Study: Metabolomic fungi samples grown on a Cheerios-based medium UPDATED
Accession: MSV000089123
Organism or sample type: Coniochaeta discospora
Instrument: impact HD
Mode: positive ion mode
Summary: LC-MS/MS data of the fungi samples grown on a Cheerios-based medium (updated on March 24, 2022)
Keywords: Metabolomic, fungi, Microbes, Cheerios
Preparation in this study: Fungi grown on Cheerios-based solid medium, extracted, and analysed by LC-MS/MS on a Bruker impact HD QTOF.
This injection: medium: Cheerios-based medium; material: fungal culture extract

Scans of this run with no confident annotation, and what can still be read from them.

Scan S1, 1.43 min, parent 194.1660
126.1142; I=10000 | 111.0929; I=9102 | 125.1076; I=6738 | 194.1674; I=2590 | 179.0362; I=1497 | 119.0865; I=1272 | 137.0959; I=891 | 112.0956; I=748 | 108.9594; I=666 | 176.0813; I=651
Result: Best ion formula, uncertain: C11H20N3+. The call may need more than this one scan.
Peak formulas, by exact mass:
  194.1674 = precursor
  125.1076 = C7H13N2+
  119.0865 = C9H11+
  111.0929 = C6H11N2+

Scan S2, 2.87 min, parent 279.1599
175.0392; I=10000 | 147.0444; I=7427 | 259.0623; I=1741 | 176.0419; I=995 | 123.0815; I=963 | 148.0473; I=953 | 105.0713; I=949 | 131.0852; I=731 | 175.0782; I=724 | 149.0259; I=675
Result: Ion C16H23O4+, likely [M+H]+ of C16H22O4; structure open. Much of the strong signal is not assigned to this ion.

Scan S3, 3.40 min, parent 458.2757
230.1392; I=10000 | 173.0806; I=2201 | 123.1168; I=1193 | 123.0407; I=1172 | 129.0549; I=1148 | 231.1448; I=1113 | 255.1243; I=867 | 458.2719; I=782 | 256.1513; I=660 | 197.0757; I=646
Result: Ion C23H40NO8+, likely [M+H]+ of C23H39NO8; structure open.
Peak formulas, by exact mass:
  255.1243 = C13H19O5+
  230.1392 = C11H20NO4+
  173.0806 = C8H13O4+
  129.0549 = C6H9O3+
  123.1168 = C9H15+
Ranked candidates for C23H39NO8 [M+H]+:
  CCOC(=O)CCC(=O)OCCN1C(C)(C)CC(OC(=O)CCC(=O)OCC)CC1(C)C (in silico) 0.22
  other 0.78

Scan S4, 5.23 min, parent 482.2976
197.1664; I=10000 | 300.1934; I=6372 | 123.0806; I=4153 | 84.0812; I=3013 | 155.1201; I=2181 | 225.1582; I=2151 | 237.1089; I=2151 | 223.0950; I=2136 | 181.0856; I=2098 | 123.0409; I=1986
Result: Ion C23H40N5O6+, likely [M+H]+ of C23H39N5O6; structure open. A better scan would help confirm this.
Peak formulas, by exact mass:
  300.1934 = C14H26N3O4+
  237.1089 = C8H17N2O6+
  225.1582 = C10H19N5O+•
  223.0950 = C10H13N3O3+•
  197.1664 = C11H21N2O+
  181.0856 = C10H13O3+
  84.0812 = C5H10N+

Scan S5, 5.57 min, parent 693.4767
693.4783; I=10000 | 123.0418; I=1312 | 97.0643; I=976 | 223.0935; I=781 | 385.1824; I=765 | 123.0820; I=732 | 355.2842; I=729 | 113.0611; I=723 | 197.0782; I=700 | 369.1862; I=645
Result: Fragments with one fitting formula: 113.0611 C6H9O2+.

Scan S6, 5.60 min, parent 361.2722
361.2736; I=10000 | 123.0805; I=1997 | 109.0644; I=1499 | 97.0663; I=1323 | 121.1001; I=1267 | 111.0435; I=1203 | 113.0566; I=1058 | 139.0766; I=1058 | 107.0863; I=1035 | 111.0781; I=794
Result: Best ion formula, uncertain: C23H37O3+.
Peak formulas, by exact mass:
  361.2736 = precursor
  139.0766 = C8H11O2+
  111.0435 = C6H7O2+
  109.0644 = C7H9O+
  107.0863 = C8H11+
  97.0663 = C6H9O+
Ranked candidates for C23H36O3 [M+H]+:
  CCCC1C2CCC3=CC(=O)CCC3(C)C2CCC1(C)COC(=O)CC 0.11
  COC(C)(OC)C1CCC2C3CCC4=CC(=O)CCC4(C)C3CCC21C 0.07
  CCCC1C2CCC3=CC(=O)CCC3(C)C2C(C)(O)CC1(C)CC(C)=O 0.06
  CC12CCC(=O)C=C1CCC1C2CCC2(C)C1CCC2(O)CCCCO 0.06
  other 0.70

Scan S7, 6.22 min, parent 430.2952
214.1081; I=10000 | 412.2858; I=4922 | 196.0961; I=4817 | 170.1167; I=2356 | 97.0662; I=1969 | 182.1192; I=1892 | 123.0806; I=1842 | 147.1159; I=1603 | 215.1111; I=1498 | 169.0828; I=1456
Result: Tentatively CCC(C)c1c(O)c(C(=O)C2C3C(C)CC(C)CC3C=CC2C2(C)OC2C)c(O)n1C (C26H39NO4, [M+H]+).
Peak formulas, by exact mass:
  412.2858 = C26H38NO3+
  214.1081 = C10H16NO4+
  196.0961 = C10H14NO3+
  182.1192 = C10H16NO2+
  170.1167 = C9H16NO2+
  97.0662 = C6H9O+
Ranked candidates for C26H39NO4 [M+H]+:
  CCC(C)c1c(O)c(C(=O)C2C3C(C)CC(C)CC3C=CC2C2(C)OC2C)c(O)n1C 0.55
  other 0.45

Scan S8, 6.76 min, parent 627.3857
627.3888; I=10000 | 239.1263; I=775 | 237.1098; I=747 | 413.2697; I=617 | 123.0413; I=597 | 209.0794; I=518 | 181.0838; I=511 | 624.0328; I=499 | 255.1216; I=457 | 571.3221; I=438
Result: Best ion formula, uncertain: C35H56NaO8+.
Peak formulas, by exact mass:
  627.3888 = precursor
  571.3221 = C31H48NaO8+
  239.1263 = C11H20NaO4+
  237.1098 = C11H18NaO4+
  181.0838 = C8H14NaO3+
